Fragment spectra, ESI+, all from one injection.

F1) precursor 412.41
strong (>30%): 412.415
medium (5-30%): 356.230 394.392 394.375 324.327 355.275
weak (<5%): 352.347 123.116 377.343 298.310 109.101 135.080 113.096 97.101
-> Low-mass fragments fit 135.080 C9H11O+, 123.116 C9H15+, 113.096 C7H13O+, 109.101 C8H13+, 97.101 C7H13+. Formula: undetermined. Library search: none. RT 28.6 min.

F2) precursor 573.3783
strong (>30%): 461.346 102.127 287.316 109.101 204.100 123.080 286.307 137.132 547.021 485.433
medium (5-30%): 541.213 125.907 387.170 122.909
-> Low-mass fragments fit 137.132 C10H17+, 109.101 C8H13+, 102.127 C6H16N+. Formula: undetermined. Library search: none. RT 28.9 min.

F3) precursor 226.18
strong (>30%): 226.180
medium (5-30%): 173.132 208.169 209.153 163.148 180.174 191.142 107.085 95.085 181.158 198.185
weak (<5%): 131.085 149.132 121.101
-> Low-mass fragments fit 163.148 C12H19+, 149.132 C11H17+, 121.101 C9H13+, 107.085 C8H11+, 95.085 C7H11+. Formula: undetermined. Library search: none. RT 28.6 min.

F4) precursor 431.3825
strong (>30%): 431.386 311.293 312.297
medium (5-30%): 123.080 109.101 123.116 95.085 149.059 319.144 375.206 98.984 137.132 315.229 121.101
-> Low-mass fragments fit 137.132 C10H17+, 123.116 C9H15+, 123.080 C8H11O+, 109.101 C8H13+, 95.085 C7H11+. Formula: undetermined. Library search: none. RT 27.1 min.

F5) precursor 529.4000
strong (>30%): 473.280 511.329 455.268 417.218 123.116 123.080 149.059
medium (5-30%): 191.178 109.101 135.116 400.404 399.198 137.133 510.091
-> Low-mass fragments fit 137.133 C10H17+, 135.116 C10H15+, 123.080 C8H11O+, 109.101 C8H13+. Formula: undetermined. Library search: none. RT 28.3 min.

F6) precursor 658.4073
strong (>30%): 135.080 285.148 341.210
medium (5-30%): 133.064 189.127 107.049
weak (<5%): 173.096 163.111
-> Low-mass fragments fit 135.080 C9H11O+, 107.049 C7H7O+. Formula: undetermined. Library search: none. RT 28.8 min.

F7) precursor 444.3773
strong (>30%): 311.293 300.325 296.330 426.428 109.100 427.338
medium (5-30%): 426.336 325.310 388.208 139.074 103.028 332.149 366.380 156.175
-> Low-mass fragments fit 109.100 C8H13+. Formula: undetermined. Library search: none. RT 28.1 min.

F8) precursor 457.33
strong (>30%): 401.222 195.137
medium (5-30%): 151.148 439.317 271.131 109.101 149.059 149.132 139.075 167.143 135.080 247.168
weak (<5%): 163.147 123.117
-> Low-mass fragments fit 167.143 C11H19O+, 151.148 C11H19+, 149.132 C11H17+, 109.101 C8H13+. Formula: undetermined. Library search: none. RT 26.9 min.

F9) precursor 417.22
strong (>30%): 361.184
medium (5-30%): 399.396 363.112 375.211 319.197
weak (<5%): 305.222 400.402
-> Formula: undetermined. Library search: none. RT 28.5 min.

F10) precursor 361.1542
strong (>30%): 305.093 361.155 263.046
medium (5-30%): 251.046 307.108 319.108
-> Formula: undetermined. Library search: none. RT 29.6 min.

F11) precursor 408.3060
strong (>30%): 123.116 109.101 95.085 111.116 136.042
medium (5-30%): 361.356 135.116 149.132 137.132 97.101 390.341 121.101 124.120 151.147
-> Low-mass fragments fit 135.116 C10H15+, 123.116 C9H15+, 111.116 C8H15+, 109.101 C8H13+, 95.085 C7H11+. Formula: undetermined. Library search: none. RT 28.0 min.

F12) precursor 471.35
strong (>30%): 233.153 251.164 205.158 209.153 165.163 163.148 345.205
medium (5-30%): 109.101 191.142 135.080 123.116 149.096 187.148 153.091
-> Low-mass fragments fit 165.163 C12H21+, 163.148 C12H19+, 135.080 C9H11O+, 123.116 C9H15+, 109.101 C8H13+. Formula: undetermined. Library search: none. RT 28.7 min.

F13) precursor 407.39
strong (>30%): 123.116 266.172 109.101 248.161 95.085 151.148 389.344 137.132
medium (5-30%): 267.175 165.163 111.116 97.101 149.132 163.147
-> Low-mass fragments fit 151.148 C11H19+, 137.132 C10H17+, 123.116 C9H15+, 109.101 C8H13+, 95.085 C7H11+. Formula: undetermined. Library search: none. RT 26.8 min.

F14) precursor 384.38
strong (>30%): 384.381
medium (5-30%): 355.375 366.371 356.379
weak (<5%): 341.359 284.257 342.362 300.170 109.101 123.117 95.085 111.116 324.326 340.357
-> Low-mass fragments fit 123.117 C9H15+, 111.116 C8H15+, 109.101 C8H13+, 95.085 C7H11+. Formula: undetermined. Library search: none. RT 26.8 min.

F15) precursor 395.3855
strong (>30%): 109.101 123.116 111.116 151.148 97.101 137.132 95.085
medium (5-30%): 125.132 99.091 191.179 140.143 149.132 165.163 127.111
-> Low-mass fragments fit 151.148 C11H19+, 123.116 C9H15+, 111.116 C8H15+, 109.101 C8H13+, 97.101 C7H13+. Formula: undetermined. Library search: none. RT 28.5 min.

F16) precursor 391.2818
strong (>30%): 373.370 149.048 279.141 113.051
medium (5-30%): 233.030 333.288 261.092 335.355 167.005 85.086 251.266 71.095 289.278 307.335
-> Formula: undetermined. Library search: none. RT 29.1 min.

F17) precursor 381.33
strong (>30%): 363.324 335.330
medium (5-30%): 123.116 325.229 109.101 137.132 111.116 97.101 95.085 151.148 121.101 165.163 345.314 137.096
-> Low-mass fragments fit 137.132 C10H17+, 123.116 C9H15+, 111.116 C8H15+, 109.101 C8H13+, 97.101 C7H13+. Formula: undetermined. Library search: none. RT 26.8 min.

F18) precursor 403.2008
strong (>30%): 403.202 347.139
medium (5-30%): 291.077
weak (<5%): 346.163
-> Formula: undetermined. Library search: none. RT 27.6 min.

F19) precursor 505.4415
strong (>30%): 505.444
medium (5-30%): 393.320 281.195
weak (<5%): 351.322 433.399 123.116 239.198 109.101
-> Formula: undetermined. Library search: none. RT 29.4 min.

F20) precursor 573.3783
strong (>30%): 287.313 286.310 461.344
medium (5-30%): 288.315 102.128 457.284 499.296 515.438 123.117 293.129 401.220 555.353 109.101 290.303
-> Low-mass fragments fit 123.117 C9H15+, 109.101 C8H13+, 102.128 C6H16N+. Formula: undetermined. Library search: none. RT 30.1 min.

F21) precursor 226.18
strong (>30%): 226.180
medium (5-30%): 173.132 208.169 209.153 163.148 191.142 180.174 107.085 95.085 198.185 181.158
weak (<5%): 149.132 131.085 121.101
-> Low-mass fragments fit 163.148 C12H19+, 149.132 C11H17+, 121.101 C9H13+, 107.085 C8H11+, 95.085 C7H11+. Formula: undetermined. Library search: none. RT 27.2 min.

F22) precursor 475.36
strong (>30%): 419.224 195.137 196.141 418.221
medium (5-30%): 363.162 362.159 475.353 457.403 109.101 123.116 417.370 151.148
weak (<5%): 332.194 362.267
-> Low-mass fragments fit 151.148 C11H19+, 123.116 C9H15+, 109.101 C8H13+. Formula: undetermined. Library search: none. RT 26.7 min.

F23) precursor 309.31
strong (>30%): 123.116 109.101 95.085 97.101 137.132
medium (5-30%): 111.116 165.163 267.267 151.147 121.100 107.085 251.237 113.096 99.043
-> Low-mass fragments fit 109.101 C8H13+, 107.085 C8H11+, 97.101 C7H13+, 95.085 C7H11+. Formula: undetermined. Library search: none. RT 28.7 min.

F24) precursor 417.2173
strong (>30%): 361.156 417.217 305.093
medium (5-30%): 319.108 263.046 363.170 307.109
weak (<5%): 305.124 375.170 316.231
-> Formula: undetermined. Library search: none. RT 27.4 min.

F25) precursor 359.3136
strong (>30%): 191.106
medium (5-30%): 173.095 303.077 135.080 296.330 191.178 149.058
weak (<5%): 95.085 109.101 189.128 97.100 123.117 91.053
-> Low-mass fragments fit 135.080 C9H11O+. Formula: undetermined. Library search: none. RT 27.9 min.

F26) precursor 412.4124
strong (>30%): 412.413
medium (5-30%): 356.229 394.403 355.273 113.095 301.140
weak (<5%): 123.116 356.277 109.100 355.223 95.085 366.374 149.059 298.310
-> Low-mass fragments fit 123.116 C9H15+, 109.100 C8H13+, 95.085 C7H11+. Formula: undetermined. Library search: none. RT 29.9 min.

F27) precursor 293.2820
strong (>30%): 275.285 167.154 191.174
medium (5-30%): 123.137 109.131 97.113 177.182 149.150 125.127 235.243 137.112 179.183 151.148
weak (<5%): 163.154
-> Low-mass fragments fit 151.148 C11H19+. Formula: undetermined. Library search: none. RT 28.3 min.

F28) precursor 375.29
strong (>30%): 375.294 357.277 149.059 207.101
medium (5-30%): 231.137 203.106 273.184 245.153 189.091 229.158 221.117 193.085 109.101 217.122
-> Low-mass fragments fit 109.101 C8H13+. Formula: undetermined. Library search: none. RT 27.1 min.

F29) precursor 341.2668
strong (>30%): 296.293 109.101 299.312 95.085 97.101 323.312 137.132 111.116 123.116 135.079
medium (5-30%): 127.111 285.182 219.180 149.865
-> Low-mass fragments fit 137.132 C10H17+, 111.116 C8H15+, 109.101 C8H13+, 97.101 C7H13+, 95.085 C7H11+. Formula: undetermined. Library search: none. RT 26.6 min.

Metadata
Organism or sample type: Homo sapiens
MS platform: LTQ Orbitrap Velos
Run details: method: lipidomics, positive mode, HSS T3 column, LTQ Orbitrap Velos; extract: MPLEx chloroform phase (lipids); time: 12 h; material: primary human microvascular endothelial cells; treatment: mock infection
Dataset: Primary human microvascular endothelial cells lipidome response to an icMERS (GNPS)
Tags: omics, lipidomics, MERS-CoV
